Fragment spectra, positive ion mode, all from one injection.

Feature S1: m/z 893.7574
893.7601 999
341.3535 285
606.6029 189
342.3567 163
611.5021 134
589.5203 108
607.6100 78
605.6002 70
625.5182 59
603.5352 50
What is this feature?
Ion formula probably C56H102NaO6+. It comes off at 1685 s.

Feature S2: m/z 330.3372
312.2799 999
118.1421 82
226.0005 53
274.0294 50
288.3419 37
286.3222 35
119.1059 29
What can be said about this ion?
Ion formula probably C20H44NO2+. Much of the strong signal is not assigned to this ion. It comes off at 1686 s.

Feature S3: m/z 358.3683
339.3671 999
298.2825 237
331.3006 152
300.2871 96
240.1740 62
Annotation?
Composition C22H48NO2+; not identified further. It comes off at 1688 s.

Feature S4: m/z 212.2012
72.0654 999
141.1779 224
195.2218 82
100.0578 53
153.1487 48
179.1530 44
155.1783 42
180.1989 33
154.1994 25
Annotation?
Ion formula probably C13H26NO+. Much of the strong signal is not assigned to this ion. It comes off at 1688 s.

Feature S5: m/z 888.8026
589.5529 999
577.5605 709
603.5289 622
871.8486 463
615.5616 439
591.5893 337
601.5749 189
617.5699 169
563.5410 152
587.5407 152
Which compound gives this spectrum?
Composition C56H106NO6+; not identified further. It comes off at 1689 s.

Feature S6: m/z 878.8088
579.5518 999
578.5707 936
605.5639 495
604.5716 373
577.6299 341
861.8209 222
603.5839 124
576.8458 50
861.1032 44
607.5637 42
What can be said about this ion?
Ion formula probably C55H106NO6+. What was isolated is the M+2 isotope of that ion. It comes off at 1694 s.

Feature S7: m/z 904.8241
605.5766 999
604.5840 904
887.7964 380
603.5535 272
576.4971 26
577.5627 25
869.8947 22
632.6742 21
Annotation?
Ion formula probably C57H108NO6+. What was isolated is the M+2 isotope of that ion. It comes off at 1694 s.

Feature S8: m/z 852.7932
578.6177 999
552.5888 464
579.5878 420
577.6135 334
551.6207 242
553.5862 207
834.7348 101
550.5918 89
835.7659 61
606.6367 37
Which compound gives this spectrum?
Ion formula probably C53H104NO6+. What was isolated is the M+2 isotope of that ion. It comes off at 1695 s.

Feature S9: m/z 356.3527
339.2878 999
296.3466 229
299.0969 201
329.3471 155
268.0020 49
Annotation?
Composition C22H46NO2+; not identified further. Much of the strong signal is not assigned to this ion. It comes off at 1695 s.

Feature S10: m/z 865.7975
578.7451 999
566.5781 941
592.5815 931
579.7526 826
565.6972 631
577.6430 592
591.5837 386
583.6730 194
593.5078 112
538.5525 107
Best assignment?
Ion formula probably C53H105N2O6+. This scan alone may not settle the call. It comes off at 1697 s.

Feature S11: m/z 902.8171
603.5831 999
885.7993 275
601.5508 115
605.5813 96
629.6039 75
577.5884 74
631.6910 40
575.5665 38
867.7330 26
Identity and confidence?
Composition C57H108NO6+; not identified further. This scan alone may not settle the call. It comes off at 1699 s.

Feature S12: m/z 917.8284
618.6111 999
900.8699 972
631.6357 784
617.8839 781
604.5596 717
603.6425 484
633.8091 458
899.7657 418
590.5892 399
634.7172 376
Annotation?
Ion formula probably C57H109N2O6+. This ion alone may not settle the call. It comes off at 1701 s.

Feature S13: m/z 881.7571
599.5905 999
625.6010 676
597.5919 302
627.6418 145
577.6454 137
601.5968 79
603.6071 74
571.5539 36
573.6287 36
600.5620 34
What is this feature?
Composition C55H102NaO6+; not identified further. This scan alone may not settle the call. It comes off at 1701 s.

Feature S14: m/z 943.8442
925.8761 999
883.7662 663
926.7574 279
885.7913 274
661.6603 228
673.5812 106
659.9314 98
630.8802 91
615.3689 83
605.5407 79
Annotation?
Ion formula probably C59H111N2O6+. This ion alone may not settle the call. It comes off at 1701 s.

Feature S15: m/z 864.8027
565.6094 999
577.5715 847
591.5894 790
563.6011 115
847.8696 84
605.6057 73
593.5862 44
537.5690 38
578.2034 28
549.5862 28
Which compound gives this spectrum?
Ion formula probably C54H106NO6+. This scan alone may not settle the call. It comes off at 1702 s.

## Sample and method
Organism: Homo sapiens
MS platform: LTQ Orbitrap Velos
Preparation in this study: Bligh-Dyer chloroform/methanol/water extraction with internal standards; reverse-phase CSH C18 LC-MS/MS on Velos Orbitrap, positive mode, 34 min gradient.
Strain: HEK293T
Treatment: viral protein NSP2 plasmid
Time: 48 h
Material: cells
Study: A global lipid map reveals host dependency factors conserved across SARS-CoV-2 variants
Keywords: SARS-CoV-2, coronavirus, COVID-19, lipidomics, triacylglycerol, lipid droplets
